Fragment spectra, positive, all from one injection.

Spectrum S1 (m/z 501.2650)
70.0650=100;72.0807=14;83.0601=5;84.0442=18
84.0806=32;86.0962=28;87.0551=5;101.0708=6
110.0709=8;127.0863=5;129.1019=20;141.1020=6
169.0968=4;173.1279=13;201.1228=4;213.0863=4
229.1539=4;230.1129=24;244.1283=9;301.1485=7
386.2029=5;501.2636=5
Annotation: Fragment formulas: 86.0962 C5H12N+, 84.0806 C5H10N+, 70.0650 C4H8N+. Ion formula probably C21H37N6O8+. Observed at 1.9 min.

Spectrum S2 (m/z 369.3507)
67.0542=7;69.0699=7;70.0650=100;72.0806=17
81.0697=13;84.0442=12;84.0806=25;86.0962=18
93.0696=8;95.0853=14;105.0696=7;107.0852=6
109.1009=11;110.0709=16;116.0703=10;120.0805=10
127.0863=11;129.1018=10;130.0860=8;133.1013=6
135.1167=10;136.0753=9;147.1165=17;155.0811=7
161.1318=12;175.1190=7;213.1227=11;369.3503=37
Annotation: Low-mass fragments fit 147.1165 C11H15+, 110.0709 C5H8N3+, 95.0853 C7H11+, 86.0962 C5H12N+, 84.0806 C5H10N+, 81.0697 C6H9+, 72.0806 C4H10N+, 70.0650 C4H8N+. Possible markers: 110.0709 (histidine immonium), 86.0962 (leucine or isoleucine immonium), 84.0806 (lysine or pipecolate immonium). No confident formula. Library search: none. Observed at 1.9 min.

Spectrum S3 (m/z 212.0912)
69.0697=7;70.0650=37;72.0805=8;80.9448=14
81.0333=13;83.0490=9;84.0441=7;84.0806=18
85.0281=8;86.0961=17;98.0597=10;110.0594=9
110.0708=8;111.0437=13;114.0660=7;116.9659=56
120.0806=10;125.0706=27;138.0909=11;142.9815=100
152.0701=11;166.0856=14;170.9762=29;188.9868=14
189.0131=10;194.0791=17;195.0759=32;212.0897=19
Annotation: Losses from the precursor: CH2O2 to 166.0856, C2H4O2 to 152.0701, C2H2O3 to 138.0909. Fragments: 166.0856 C9H12NO2+, 84.0806 C5H10N+, 70.0650 C4H8N+. Ion formula probably C10H14NO4+. Observed at 1.8 min.

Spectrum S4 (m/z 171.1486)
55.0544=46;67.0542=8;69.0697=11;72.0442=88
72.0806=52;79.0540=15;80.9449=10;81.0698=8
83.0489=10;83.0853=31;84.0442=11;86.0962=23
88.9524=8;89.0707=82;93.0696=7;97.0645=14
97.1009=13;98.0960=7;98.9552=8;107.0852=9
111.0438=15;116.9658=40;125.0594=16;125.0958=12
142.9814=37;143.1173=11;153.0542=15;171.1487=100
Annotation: Losses from the precursor: C2H4 to 143.1173. Assigned ions: 89.0707 C3H9N2O+, 86.0962 C5H12N+, 83.0853 C6H11+, 72.0806 C4H10N+, 72.0442 C3H6NO+, 55.0544 C4H7+. C9H19N2O+; most likely C9H18N2O as [M+H]+. No structure assigned. Observed at 1.8 min.

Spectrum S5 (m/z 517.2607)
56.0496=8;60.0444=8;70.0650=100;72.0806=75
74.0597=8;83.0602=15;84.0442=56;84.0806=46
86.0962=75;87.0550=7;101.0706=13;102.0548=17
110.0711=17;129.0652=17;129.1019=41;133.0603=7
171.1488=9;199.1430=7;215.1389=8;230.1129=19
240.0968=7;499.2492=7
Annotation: Main product ions: 86.0962 C5H12N+, 84.0442 C4H6NO+, 72.0806 C4H10N+, 70.0650 C4H8N+. Ion formula probably C21H37N6O9+. Observed at 1.9 min.

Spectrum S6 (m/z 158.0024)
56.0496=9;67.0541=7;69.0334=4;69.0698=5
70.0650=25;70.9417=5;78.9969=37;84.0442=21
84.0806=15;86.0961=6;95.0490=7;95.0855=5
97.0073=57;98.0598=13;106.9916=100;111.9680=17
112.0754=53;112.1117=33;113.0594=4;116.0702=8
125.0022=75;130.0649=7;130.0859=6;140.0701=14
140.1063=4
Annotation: No confident formula. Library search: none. Observed at 1.9 min.

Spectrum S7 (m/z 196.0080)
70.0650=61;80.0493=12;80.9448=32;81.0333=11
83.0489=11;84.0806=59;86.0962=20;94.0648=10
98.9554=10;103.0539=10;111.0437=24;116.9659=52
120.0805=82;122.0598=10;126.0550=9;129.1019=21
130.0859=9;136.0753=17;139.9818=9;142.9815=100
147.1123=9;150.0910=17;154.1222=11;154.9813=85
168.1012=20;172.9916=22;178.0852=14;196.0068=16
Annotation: Likely metal adduct ion. Observed at 1.8 min.

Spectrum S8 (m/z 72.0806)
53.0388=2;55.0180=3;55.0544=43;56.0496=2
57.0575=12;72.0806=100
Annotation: Losses from the precursor: NH3 to 55.0544. Assigned ions: 56.0496 C3H6N+, 55.0544 C4H7+. The ion is C4H10N+. Observed at 1.8 min.

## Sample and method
Sample origin: Mus musculus
Mass spectrometer: Q Exactive
Stomach position: left
Health: uninfected
Time: 12 days
Material: stomach tissue
Method: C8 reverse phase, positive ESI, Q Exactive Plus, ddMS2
Data set: Mice GIMap Stomach Positive
Accession: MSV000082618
